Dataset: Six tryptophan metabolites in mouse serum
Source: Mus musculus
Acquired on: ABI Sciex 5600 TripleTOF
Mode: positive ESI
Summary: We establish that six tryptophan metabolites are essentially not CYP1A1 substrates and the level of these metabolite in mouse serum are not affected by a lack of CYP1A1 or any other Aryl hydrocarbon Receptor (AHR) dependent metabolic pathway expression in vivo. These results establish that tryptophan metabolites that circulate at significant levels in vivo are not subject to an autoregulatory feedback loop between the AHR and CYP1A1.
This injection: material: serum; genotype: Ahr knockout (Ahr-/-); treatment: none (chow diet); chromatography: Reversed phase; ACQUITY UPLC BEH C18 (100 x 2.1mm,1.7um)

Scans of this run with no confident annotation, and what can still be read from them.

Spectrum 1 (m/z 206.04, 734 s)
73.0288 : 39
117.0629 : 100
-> Likely inorganic or metal-containing ion. This scan alone may not settle the call.

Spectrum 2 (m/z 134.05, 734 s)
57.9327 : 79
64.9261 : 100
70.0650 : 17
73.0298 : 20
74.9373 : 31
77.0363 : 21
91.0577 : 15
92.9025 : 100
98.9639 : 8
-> Likely inorganic or metal-containing ion.

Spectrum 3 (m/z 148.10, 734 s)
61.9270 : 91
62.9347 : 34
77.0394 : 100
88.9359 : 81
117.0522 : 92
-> Likely inorganic or metal-containing ion. This scan alone may not settle the call.
